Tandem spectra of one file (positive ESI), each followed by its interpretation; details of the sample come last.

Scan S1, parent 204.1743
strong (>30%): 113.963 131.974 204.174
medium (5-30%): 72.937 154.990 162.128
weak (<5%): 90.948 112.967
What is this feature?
Tentative composition C14H22N+. The call may need more than this one scan. Some main peaks are unassigned, so the spectrum may be mixed. Retention time: 8.8 min.

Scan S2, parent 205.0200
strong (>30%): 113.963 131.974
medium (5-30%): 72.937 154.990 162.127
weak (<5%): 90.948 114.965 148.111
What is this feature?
Reads as inorganic or metal-containing ion. (p = 0.80). Retention time: 8.6 min.

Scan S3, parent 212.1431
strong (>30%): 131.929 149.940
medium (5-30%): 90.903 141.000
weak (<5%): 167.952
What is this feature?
Reads as inorganic or metal-containing ion. (p = 0.80). Retention time: 8.7 min.

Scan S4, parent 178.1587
strong (>30%): 178.158 [C12H20N+ precursor]
medium (5-30%): 119.049 134.096 [C9H12N+ (loss of C3H8)] 155.974
weak (<5%): 58.065 [C3H8N+] 84.937 88.021 91.054 [C7H7+ (loss of C5H13N)] 96.938 102.948 121.088 122.096 [C8H12N+ (loss of C4H8)] 135.099 136.112 [C9H14N+ (loss of C3H6)] 162.127 [C11H16N+ (loss of CH4)]
Annotation?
Tentative composition C12H20N+. (p = 0.60). Retention time: 8.7 min.

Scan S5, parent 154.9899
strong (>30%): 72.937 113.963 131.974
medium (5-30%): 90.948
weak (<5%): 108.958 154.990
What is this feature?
Reads as inorganic or metal-containing ion. (p = 0.80). Retention time: 8.7 min.

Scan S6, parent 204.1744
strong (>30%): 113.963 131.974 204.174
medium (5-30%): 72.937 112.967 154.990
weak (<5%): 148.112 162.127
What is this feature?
Tentative composition C14H22N+. The call may need more than this one scan. Some main peaks are unassigned, so the spectrum may be mixed. Retention time: 8.6 min.

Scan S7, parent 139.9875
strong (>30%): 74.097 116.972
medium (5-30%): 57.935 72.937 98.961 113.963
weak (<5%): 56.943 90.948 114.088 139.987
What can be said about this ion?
Reads as inorganic or metal-containing ion. (p = 0.80). Retention time: 8.8 min.

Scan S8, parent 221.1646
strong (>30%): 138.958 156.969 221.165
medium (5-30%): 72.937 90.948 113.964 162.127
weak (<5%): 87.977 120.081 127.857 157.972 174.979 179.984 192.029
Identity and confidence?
Reads as inorganic or metal-containing ion. (p = 0.80). Retention time: 8.6 min.

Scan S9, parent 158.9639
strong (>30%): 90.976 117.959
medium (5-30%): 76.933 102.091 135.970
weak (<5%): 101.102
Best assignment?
Reads as inorganic or metal-containing ion. (p = 0.80). Retention time: 8.7 min.

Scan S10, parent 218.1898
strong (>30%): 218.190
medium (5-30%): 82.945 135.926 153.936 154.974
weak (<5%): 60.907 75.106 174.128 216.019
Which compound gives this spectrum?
Reads as inorganic or metal-containing ion. A better scan would help confirm this. (p = 0.78). Retention time: 8.7 min.

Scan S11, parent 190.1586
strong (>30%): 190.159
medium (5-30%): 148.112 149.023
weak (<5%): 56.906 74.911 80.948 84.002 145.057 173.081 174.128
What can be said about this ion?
The ion is C13H20N+. Retention time: 8.7 min.

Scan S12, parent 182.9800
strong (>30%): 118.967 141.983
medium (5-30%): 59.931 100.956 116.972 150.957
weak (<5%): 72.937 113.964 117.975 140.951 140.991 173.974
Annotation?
Reads as inorganic or metal-containing ion. (p = 0.80). Retention time: 8.6 min.

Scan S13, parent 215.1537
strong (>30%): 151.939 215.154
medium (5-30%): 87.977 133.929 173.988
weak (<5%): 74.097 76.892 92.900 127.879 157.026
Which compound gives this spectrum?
Reads as inorganic or metal-containing ion. (p = 0.80). Retention time: 8.6 min.

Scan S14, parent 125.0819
strong (>30%): 125.082 [C5H9N4+ precursor]
medium (5-30%): 83.060 [C4H7N2+ (loss of CH2N2)] 84.044 84.056 [C3H6N3+ (loss of C2H3N)] 107.060
weak (<5%): 84.946 84.959 97.076 102.956 116.972
What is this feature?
Tentative composition C5H9N4+. (p = 0.88). Retention time: 8.7 min.

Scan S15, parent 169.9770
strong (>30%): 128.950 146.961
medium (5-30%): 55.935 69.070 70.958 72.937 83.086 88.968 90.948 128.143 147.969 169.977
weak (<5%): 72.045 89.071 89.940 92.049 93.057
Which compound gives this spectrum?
Reads as inorganic or metal-containing ion. (p = 0.80). Retention time: 8.6 min.

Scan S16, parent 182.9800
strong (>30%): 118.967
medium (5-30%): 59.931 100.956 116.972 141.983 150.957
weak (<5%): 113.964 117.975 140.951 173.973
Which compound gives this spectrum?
Reads as inorganic or metal-containing ion. (p = 0.80). Retention time: 8.8 min.

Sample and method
Species: Rattus
Instrument: Q Exactive
Preparation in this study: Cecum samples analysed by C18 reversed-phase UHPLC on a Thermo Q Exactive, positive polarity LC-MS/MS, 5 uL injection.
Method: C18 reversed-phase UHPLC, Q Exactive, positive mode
Material: cecum
Dataset: SEED - Rat Cecum
MassIVE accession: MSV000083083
